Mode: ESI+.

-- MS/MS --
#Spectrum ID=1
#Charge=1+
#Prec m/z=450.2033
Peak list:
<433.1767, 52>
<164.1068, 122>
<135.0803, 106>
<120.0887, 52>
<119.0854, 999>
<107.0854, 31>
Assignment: Ion formula probably C25H33KNO4+. This ion alone may not settle the call. Observed at 6.8 min.
Peak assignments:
  119.0854 C9H11+
  135.0803 C9H11O+
  164.1068 C10H14NO+
  433.1767 C25H30KO4+ (loss of NH3)

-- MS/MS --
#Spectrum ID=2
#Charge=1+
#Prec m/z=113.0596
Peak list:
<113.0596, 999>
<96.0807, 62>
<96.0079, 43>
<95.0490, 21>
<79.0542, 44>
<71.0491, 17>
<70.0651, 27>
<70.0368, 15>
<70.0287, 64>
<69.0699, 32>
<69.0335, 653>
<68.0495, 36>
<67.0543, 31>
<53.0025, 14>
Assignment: Tentatively (Hydroxyethyl)methacrylate, C=C(C)C(=O)OCCO (C6H10O3, [M+H-H2O]+). Observed at 6.6 min.
Peak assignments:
  67.0543 C5H7+ (loss of CH2O2)
  69.0335 C4H5O+ (loss of C2H4O)
  69.0699 C5H9+ (loss of CO2)
  113.0596 C6H9O2+ (precursor)
Chance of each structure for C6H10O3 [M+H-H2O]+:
  (Hydroxyethyl)methacrylate, C=C(C)C(=O)OCCO, p=0.67
  not listed, p=0.33

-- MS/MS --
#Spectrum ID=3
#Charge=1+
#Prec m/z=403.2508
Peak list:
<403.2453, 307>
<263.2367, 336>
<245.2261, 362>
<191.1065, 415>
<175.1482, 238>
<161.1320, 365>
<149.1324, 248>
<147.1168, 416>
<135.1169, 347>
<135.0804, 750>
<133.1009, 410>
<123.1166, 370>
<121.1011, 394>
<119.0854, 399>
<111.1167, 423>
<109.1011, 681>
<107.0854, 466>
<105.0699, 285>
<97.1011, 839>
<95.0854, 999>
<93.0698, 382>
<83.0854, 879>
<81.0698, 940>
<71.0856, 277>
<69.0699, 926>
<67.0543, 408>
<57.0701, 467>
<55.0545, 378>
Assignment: Low-mass fragments fit 161.1320 C12H17+, 149.1324 C11H17+, 147.1168 C11H15+, 135.1169 C10H15+, 135.0804 C9H11O+, 133.1009 C10H13+, 123.1166 C9H15+, 119.0854 C9H11+, 111.1167 C8H15+, 109.1011 C8H13+, 107.0854 C8H11+, 105.0699 C8H9+, 97.1011 C7H13+, 95.0854 C7H11+, 93.0698 C7H9+, 83.0854 C6H11+, 81.0698 C6H9+, 71.0856 C5H11+, 69.0699 C5H9+, 67.0543 C5H7+, 57.0701 C4H9+, 55.0545 C4H7+. Observed at 6.7 min.

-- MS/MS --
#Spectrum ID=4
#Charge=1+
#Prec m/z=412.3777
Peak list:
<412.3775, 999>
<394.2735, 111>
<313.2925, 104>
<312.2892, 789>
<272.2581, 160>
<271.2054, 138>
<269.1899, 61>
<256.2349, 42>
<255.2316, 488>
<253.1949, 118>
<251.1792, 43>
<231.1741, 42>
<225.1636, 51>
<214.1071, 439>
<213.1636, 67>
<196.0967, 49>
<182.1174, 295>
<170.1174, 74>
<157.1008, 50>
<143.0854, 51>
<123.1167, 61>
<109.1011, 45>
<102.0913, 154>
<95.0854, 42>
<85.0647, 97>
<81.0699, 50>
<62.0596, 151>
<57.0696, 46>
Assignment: Ion formula probably C25H50NO3+. Observed at 6.6 min.
Peak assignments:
  57.0696 C4H9+
  62.0596 C2H8NO+
  81.0699 C6H9+
  85.0647 C5H9O+
  95.0854 C7H11+
  102.0913 C5H12NO+
  109.1011 C8H13+
  123.1167 C9H15+
  143.0854 C11H11+
  157.1008 C12H13+
  170.1174 C9H16NO2+
  182.1174 C10H16NO2+
  213.1636 C16H21+
  255.2316 C16H31O2+
  272.2581 C16H34NO2+
  312.2892 C19H38NO2+
  412.3775 C25H50NO3+ (precursor)
Chance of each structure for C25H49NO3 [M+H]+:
  CCCCCCCCCCCCCC(=O)OCCN1C(C)(C)CC(O)CC1(C)C (in silico), p=0.15
  not listed, p=0.85

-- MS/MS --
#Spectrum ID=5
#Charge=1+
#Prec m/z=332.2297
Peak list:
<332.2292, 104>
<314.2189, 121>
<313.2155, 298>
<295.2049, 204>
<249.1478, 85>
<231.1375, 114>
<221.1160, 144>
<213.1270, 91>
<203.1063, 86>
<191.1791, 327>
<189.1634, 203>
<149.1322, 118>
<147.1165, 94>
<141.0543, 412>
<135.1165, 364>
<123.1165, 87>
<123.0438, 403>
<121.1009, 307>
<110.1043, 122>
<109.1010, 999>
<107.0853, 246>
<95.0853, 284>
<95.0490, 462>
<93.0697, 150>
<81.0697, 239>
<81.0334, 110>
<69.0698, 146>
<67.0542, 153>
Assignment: Ion formula probably C21H31O3+. What was isolated is the M+1 isotope of that ion. Observed at 6.8 min.

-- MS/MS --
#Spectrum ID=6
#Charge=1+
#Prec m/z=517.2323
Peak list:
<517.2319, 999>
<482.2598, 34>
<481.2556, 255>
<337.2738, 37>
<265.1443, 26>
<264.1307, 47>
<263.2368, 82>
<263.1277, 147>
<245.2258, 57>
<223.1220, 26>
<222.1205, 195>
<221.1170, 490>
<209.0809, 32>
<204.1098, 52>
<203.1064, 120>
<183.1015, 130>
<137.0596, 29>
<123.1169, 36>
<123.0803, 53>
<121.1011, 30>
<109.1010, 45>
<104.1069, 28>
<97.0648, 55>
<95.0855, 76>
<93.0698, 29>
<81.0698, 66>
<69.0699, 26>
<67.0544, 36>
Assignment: Ion formula probably C30H33N2O6+. Observed at 6.6 min.
Peak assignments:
  67.0544 C5H7+
  69.0699 C5H9+
  81.0698 C6H9+
  93.0698 C7H9+
  95.0855 C7H11+
  97.0648 C6H9O+
  104.1069 C5H14NO+
  109.1010 C8H13+
  123.0803 C8H11O+
  123.1169 C9H15+
  137.0596 C8H9O2+
  183.1015 C10H15O3+
  203.1064 C13H15O2+
  209.0809 C11H13O4+
  221.1170 C13H17O3+
  263.1277 C15H19O4+
  517.2319 C30H33N2O6+ (precursor)
Chance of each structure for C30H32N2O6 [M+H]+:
  COc1cc(C(O)C(CCn2cc3cccc(C(=O)O)c3n2)OC2Cc3ccccc3C2)cc(OC)c1C, p=0.14
  not listed, p=0.86

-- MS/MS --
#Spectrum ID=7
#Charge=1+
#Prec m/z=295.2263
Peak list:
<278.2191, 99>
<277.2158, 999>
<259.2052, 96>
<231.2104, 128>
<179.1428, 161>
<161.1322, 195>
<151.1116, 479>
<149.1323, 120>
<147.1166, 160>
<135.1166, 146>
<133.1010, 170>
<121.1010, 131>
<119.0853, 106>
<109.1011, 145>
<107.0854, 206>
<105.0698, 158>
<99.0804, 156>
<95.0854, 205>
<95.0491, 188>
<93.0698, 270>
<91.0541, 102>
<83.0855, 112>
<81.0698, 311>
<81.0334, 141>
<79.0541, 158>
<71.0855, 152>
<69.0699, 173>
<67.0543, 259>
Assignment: A weak lead: FA 18:3;O, C18H30O3, [M+H]+. Observed at 6.8 min.
Peak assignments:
  67.0543 C5H7+
  69.0699 C5H9+
  71.0855 C5H11+
  79.0541 C6H7+
  81.0334 C5H5O+
  81.0698 C6H9+
  83.0855 C6H11+
  91.0541 C7H7+
  93.0698 C7H9+
  95.0491 C6H7O+
  95.0854 C7H11+
  99.0804 C6H11O+
  105.0698 C8H9+
  107.0854 C8H11+
  109.1011 C8H13+
  119.0853 C9H11+
  133.1010 C10H13+
  135.1166 C10H15+
  147.1166 C11H15+
  149.1323 C11H17+
  151.1116 C10H15O+
  161.1322 C12H17+
  179.1428 C12H19O+
  231.2104 C17H27+ (loss of CH2O2 + H2O)
  259.2052 C18H27O+ (loss of 2 H2O)
  277.2158 C18H29O2+ (loss of H2O)

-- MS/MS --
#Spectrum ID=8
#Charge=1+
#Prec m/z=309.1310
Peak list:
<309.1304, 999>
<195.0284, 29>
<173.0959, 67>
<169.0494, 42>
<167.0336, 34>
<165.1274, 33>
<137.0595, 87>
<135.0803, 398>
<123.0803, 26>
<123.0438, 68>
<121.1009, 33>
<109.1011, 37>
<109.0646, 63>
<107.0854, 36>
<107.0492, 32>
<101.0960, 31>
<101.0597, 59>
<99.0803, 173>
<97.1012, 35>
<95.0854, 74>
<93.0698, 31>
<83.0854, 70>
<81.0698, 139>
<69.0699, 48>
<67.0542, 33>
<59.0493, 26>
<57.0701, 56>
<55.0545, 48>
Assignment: Ion formula probably C14H22NaO6+. This scan alone may not settle the call. Observed at 6.7 min.
Peak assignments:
  55.0545 C4H7+
  57.0701 C4H9+
  59.0493 C3H7O+
  67.0542 C5H7+
  69.0699 C5H9+
  81.0698 C6H9+
  83.0854 C6H11+
  93.0698 C7H9+
  95.0854 C7H11+
  97.1012 C7H13+
  99.0803 C6H11O+
  101.0597 C5H9O2+
  101.0960 C6H13O+
  107.0492 C7H7O+
  107.0854 C8H11+
  109.0646 C7H9O+
  109.1011 C8H13+
  123.0438 C7H7O2+
  123.0803 C8H11O+
  135.0803 C9H11O+
  137.0595 C8H9O2+
  165.1274 C11H17O+
  167.0336 C8H7O4+
  169.0494 C8H9O4+
  173.0959 C12H13O+
  309.1304 C14H22NaO6+ (precursor)

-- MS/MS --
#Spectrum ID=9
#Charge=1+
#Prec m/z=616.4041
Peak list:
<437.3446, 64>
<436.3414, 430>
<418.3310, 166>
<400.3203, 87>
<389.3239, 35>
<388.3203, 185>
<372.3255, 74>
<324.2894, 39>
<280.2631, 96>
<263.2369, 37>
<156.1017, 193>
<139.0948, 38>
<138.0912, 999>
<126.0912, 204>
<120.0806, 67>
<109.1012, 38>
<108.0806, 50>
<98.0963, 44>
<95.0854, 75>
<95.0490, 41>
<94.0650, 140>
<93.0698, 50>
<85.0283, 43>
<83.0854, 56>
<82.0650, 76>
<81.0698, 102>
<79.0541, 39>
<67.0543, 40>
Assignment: Likely formula C32H57NO10 ([M+H]+, ion C32H58NO10+). Observed at 6.7 min.
Peak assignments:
  67.0543 C5H7+
  81.0698 C6H9+
  82.0650 C5H8N+
  83.0854 C6H11+
  85.0283 C4H5O2+
  93.0698 C7H9+
  94.0650 C6H8N+
  95.0490 C6H7O+
  95.0854 C7H11+
  98.0963 C6H12N+
  108.0806 C7H10N+
  120.0806 C8H10N+
  126.0912 C7H12NO+
  138.0912 C8H12NO+
  156.1017 C8H14NO2+
  280.2631 C18H34NO+
  372.3255 C25H42NO+
  388.3203 C25H42NO2+
  418.3310 C26H44NO3+
  436.3414 C26H46NO4+

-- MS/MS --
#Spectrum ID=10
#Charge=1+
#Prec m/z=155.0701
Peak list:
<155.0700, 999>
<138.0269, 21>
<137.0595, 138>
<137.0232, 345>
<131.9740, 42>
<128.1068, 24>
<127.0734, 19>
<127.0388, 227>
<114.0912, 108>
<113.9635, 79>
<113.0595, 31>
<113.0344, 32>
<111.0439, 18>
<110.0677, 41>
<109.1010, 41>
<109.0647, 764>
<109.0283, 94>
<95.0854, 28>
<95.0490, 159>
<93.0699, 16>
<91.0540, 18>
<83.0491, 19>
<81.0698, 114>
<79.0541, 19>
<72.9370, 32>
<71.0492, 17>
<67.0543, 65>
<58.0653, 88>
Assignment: Likely formula C8H10O3 ([M+H]+, ion C8H11O3+). Observed at 6.8 min.
Peak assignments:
  67.0543 C5H7+ (loss of C3H4O3)
  81.0698 C6H9+ (loss of C2H2O3)
  95.0490 C6H7O+ (loss of C2H4O2)
  109.0283 C6H5O2+ (loss of C2H6O)
  109.0647 C7H9O+ (loss of CH2O2)
  113.0595 C6H9O2+ (loss of C2H2O)
  127.0388 C6H7O3+ (loss of C2H4)
  137.0595 C8H9O2+ (loss of H2O)
  155.0700 C8H11O3+ (precursor)

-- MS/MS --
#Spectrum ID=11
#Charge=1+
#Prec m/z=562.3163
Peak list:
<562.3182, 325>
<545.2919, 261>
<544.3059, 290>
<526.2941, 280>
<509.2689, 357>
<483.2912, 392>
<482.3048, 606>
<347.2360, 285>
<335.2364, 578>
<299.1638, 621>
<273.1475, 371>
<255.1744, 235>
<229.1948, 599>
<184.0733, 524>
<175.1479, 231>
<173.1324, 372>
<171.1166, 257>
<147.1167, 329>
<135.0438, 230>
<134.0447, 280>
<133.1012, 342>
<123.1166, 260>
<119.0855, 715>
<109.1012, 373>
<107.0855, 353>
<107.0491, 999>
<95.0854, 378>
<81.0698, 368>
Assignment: Ranked ion formulas (unconfirmed): C34H44NO6+ (score 0.82, explains 95%). If C34H44NO6+: peaks explained: 544.3059 C34H42NO5+, 526.2941 C34H40NO4+, 509.2689 C34H37O4+, 482.3048 C33H40NO2+, 347.2360 C25H31O+, 335.2364 C24H31O+, 299.1638 C19H23O3+, 273.1475 C17H21O3+, 255.1744 C18H23O+, 229.1948 C17H25+, 175.1479 C13H19+, 173.1324 C13H17+, 171.1166 C13H15+, 147.1167 C11H15+, 135.0438 C8H7O2+, 134.0447 C4H8NO4+, 133.1012 C10H13+, 123.1166 C9H15+, 119.0855 C9H11+, 109.1012 C8H13+, 107.0855 C8H11+, 107.0491 C7H7O+, 95.0854 C7H11+, 81.0698 C6H9+. Neutral losses: H2O to 544.3059, 2 H2O to 526.2941. Observed at 6.7 min.

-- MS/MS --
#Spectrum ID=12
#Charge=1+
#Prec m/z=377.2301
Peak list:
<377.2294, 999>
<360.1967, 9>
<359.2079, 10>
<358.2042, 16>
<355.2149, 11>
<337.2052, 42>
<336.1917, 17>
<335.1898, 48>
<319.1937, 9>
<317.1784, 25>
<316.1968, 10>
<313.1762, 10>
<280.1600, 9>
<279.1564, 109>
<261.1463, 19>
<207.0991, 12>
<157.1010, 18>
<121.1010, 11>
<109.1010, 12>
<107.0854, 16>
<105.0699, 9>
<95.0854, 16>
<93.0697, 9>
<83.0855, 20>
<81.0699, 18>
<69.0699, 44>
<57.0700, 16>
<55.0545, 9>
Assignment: Likely formula C20H34O5 ([M+Na]+, ion C20H34NaO5+). Observed at 6.6 min.
Peak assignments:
  55.0545 C4H7+
  57.0700 C4H9+
  69.0699 C5H9+
  81.0699 C6H9+
  83.0855 C6H11+
  93.0697 C7H9+
  95.0854 C7H11+
  105.0699 C8H9+
  107.0854 C8H11+
  109.1010 C8H13+
  157.1010 C12H13+
  207.0991 C10H16NaO3+
  261.1463 C14H22NaO3+
  279.1564 C14H24NaO4+ (loss of C6H10O)
  377.2294 C20H34NaO5+ (precursor)
Chance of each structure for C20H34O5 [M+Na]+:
  CCC1OC(=O)C(C)=CC(C)C(O)C(C)CCC(=O)C(C)C(O)C1C, p=0.07
  CCC1OC(=O)C(C)C(O)C(C)C(O)C(C)CCC(=O)C(C)=CC1C, p=0.06
  not listed, p=0.87

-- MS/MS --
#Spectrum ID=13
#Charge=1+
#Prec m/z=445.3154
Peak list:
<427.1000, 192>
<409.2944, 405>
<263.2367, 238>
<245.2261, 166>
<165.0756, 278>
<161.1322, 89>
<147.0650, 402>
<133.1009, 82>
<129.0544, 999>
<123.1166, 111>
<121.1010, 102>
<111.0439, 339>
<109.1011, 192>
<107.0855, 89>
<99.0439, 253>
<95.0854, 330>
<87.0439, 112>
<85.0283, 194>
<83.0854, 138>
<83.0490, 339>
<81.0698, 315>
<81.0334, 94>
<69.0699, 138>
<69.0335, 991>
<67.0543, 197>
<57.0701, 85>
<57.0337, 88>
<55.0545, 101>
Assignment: A weak lead: FA 18:2 ester of mannitol, C24H44O7, [M+H]+. Observed at 6.8 min.
Peak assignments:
  55.0545 C4H7+
  57.0337 C3H5O+
  57.0701 C4H9+
  67.0543 C5H7+
  69.0335 C4H5O+
  69.0699 C5H9+
  81.0334 C5H5O+
  81.0698 C6H9+
  83.0490 C5H7O+
  83.0854 C6H11+
  85.0283 C4H5O2+
  87.0439 C4H7O2+
  95.0854 C7H11+
  99.0439 C5H7O2+
  107.0855 C8H11+
  109.1011 C8H13+
  111.0439 C6H7O2+
  123.1166 C9H15+
  129.0544 C6H9O3+
  133.1009 C10H13+
  147.0650 C6H11O4+
  161.1322 C12H17+
  165.0756 C6H13O5+
  263.2367 C18H31O+
  409.2944 C24H41O5+ (loss of 2 H2O)

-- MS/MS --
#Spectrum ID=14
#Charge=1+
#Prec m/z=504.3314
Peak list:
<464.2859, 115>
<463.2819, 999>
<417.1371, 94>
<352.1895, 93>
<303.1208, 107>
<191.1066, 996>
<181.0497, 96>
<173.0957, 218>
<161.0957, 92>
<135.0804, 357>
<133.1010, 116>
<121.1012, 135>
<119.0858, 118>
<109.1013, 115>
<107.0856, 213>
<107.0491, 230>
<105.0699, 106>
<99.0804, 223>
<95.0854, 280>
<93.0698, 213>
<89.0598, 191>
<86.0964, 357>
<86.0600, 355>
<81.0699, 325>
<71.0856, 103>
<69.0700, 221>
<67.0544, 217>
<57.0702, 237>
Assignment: Ion formula probably C29H46NO6+. Observed at 6.7 min.
Peak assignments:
  57.0702 C4H9+
  67.0544 C5H7+
  69.0700 C5H9+
  71.0856 C5H11+
  81.0699 C6H9+
  86.0600 C4H8NO+
  86.0964 C5H12N+
  93.0698 C7H9+
  95.0854 C7H11+
  99.0804 C6H11O+
  105.0699 C8H9+
  107.0491 C7H7O+
  107.0856 C8H11+
  109.1013 C8H13+
  119.0858 C9H11+
  133.1010 C10H13+
  135.0804 C9H11O+
  161.0957 C11H13O+
  173.0957 C12H13O+
  181.0497 C9H9O4+
  191.1066 C12H15O2+

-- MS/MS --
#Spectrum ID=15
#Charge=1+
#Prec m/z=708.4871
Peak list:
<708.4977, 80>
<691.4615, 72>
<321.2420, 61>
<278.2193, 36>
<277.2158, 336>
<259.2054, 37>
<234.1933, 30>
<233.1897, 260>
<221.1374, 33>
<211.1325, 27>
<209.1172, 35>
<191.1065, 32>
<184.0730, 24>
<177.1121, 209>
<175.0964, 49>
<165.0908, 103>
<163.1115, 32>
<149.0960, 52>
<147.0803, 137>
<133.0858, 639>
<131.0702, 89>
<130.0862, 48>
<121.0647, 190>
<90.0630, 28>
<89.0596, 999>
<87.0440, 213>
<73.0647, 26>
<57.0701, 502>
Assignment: Tentatively Octoxynol-11, CC(C)(C)CC(C)(C)c1ccc(OCCOCCOCCOCCOCCOCCOCCOCCOCCOCCOCCO)cc1 (C36H66O12, [M+NH4]+). Class: Benzene and substituted derivatives. Observed at 6.6 min.
Peak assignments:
  57.0701 C4H9+
  87.0440 C4H7O2+
  89.0596 C4H9O2+
  121.0647 C8H9O+
  131.0702 C6H11O3+
  133.0858 C6H13O3+
  147.0803 C10H11O+
  149.0960 C10H13O+
  165.0908 C10H13O2+
  175.0964 C8H15O4+
  177.1121 C8H17O4+
  233.1897 C16H25O+
  277.2158 C18H29O2+
  321.2420 C20H33O3+
  691.4615 C36H67O12+ (loss of NH3)
Chance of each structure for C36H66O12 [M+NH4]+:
  Octoxynol-11, CC(C)(C)CC(C)(C)c1ccc(OCCOCCOCCOCCOCCOCCOCCOCCOCCOCCOCCO)cc1, p=0.65
  CCCCCCCCc1ccc(OCCOCCOCCOCCOCCOCCOCCOCCOCCOCCOCCO)cc1, p=0.03
  not listed, p=0.32

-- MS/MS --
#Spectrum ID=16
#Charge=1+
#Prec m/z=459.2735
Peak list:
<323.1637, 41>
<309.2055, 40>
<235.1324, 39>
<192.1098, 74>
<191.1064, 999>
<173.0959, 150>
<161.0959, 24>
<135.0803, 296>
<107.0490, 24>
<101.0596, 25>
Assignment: Likely CCCCOCCOCC(O)COc1ccc(C(C)(C)c2ccc(OCC3CO3)cc2)cc1 (C27H38O6, [M+H]+). Class: Benzene and substituted derivatives. Observed at 6.7 min.
Peak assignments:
  135.0803 C9H11O+
  173.0959 C12H13O+
  191.1064 C12H15O2+
  309.2055 C18H29O4+
Chance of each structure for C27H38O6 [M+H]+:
  CCCCOCCOCC(O)COc1ccc(C(C)(C)c2ccc(OCC3CO3)cc2)cc1, p=0.71
  not listed, p=0.29

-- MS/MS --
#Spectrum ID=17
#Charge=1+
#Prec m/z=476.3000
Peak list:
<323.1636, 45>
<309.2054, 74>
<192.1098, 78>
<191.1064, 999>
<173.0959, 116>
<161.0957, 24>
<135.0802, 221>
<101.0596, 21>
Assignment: Likely CCCCOCCOCC(O)COc1ccc(C(C)(C)c2ccc(OCC3CO3)cc2)cc1 (C27H38O6, [M+NH4]+). Class: Benzene and substituted derivatives. Observed at 6.7 min.
Peak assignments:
  135.0802 C9H11O+
  173.0959 C12H13O+
  191.1064 C12H15O2+
  309.2054 C18H29O4+
Chance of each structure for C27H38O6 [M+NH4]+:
  CCCCOCCOCC(O)COc1ccc(C(C)(C)c2ccc(OCC3CO3)cc2)cc1, p=0.78
  not listed, p=0.22

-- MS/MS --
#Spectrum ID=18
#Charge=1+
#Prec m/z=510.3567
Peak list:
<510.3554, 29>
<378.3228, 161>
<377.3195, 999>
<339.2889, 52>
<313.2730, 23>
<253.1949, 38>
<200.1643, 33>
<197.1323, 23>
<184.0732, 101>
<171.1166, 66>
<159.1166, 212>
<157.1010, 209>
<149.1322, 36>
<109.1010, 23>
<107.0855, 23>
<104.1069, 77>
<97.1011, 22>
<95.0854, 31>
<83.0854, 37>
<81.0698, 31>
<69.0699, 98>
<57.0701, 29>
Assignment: Ion formula probably C32H48NO4+. Observed at 6.7 min.
Peak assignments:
  69.0699 C5H9+
  104.1069 C5H14NO+
  157.1010 C12H13+
  159.1166 C12H15+
  171.1166 C13H15+
  184.0732 C9H12O4+•
  339.2889 C21H39O3+
  377.3195 C28H41+
  510.3554 C32H48NO4+ (precursor)

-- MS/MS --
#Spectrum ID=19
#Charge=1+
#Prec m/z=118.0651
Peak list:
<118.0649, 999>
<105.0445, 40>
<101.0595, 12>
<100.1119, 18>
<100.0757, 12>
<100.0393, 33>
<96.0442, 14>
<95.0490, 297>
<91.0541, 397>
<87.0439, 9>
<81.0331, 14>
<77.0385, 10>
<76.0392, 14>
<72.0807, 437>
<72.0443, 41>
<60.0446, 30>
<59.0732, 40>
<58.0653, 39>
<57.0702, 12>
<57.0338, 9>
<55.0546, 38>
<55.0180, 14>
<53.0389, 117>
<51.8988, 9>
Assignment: Ion formula probably C8H8N+. Observed at 6.8 min.

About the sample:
Sample origin: Alternaria
Instrument: Q Exactive
Run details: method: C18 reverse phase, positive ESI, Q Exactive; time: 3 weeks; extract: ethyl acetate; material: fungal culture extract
Study: Chemical and Genetic Fungal Diversity
Repository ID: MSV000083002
